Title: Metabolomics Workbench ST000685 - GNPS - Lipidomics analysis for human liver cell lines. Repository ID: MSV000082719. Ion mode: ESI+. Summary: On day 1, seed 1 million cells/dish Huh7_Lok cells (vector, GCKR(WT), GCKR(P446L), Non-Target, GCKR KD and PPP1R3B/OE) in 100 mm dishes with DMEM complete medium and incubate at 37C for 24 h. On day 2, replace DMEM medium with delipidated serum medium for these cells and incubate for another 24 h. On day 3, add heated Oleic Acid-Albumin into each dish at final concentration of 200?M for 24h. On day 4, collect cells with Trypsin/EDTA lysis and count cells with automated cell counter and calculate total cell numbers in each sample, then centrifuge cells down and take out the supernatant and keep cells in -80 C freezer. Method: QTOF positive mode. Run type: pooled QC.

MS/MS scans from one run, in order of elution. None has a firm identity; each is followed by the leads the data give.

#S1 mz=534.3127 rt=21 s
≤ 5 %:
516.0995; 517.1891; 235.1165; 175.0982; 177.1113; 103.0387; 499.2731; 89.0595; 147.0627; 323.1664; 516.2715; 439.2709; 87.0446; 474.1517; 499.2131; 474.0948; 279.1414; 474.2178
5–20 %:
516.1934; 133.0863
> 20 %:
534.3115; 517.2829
Neutral losses: NH3 to 517.2829. By mass alone: 133.0863 C6H13O3+, 103.0387 C4H7O3+, 89.0595 C4H9O2+. Commonly read as 133.0863 (polyethylene glycol unit), though other structures fit. No confident formula. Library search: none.

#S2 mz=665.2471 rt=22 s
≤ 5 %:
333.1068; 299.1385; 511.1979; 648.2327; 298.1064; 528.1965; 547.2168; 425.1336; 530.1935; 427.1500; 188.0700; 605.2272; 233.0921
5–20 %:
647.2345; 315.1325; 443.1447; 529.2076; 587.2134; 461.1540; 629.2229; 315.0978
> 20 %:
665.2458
Neutral losses: H2O to 647.2345, 2 H2O to 629.2229, C2H4O2 to 605.2272. Candidate ion formulas, none certain: C36H38N2NaO9+, score 0.08. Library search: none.

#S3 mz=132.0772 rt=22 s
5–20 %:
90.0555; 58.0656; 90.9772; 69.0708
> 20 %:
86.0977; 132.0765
Ion formula probably C4H10N3O2+.

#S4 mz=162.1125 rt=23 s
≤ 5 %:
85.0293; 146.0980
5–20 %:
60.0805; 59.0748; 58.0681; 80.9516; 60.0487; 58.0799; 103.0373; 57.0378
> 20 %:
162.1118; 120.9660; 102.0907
Neutral losses: C2H4O2 to 102.0907. The ion is C7H16NO3+.

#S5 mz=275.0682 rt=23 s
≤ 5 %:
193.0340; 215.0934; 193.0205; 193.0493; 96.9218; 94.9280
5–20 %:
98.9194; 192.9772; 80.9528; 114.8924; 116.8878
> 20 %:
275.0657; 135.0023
Ion formula probably C13H16KO4+. Another ion of the same compound would help confirm this.

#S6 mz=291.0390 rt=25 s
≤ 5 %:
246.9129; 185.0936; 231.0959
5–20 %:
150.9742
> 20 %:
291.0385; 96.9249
Likely inorganic or metal-containing ion.

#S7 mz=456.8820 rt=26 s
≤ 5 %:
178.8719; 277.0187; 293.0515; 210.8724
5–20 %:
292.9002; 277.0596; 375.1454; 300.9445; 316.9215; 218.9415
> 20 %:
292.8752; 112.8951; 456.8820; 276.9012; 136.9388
Likely inorganic or metal-containing ion.

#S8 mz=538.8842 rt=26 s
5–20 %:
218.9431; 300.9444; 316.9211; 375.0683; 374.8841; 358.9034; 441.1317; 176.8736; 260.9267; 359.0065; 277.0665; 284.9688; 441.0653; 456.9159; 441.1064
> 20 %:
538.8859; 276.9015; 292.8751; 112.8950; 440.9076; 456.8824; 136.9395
Likely inorganic or metal-containing ion.

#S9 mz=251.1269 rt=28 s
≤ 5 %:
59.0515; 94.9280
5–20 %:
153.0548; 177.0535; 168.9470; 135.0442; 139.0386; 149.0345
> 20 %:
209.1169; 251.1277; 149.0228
Neutral losses: C2H2O to 209.1169. Ion C14H19O4+, likely [M+H]+ of C14H18O4; structure open.

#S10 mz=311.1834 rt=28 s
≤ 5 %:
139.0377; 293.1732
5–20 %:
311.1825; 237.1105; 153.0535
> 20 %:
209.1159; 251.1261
Ion C17H27O5+, likely [M+H]+ of C17H26O5; structure open. This scan alone may not settle the call.

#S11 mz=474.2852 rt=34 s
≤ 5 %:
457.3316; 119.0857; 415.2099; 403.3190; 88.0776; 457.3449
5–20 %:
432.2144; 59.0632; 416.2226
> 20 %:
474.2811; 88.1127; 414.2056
By mass alone: 119.0857 C9H11+, 88.1127 C5H14N+. No confident formula. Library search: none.

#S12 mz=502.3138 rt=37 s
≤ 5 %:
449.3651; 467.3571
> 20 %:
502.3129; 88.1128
By mass alone: 88.1128 C5H14N+. Candidate ion formulas, none certain: C22H49NO9P+, score 0.21. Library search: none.

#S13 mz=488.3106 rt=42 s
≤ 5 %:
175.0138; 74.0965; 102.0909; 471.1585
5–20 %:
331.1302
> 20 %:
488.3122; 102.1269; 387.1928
By mass alone: 102.1269 C6H16N+, 74.0965 C4H12N+. No confident formula. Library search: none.

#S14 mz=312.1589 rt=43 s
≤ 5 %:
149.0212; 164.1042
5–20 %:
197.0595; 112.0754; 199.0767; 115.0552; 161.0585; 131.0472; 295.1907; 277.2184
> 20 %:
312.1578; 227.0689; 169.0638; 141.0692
[M+H]+ of C19H21NO3, probably Piperettine, O=C(C=CC=CC=Cc1ccc2c(c1)OCO2)N1CCCCC1.
Chance of each structure for C19H21NO3 [M+H]+: 0.71 Piperettine, O=C(C=CC=CC=Cc1ccc2c(c1)OCO2)N1CCCCC1; 0.29 other

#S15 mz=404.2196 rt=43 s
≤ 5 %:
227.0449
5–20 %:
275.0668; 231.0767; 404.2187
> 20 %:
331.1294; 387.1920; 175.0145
Likely metal adduct ion.
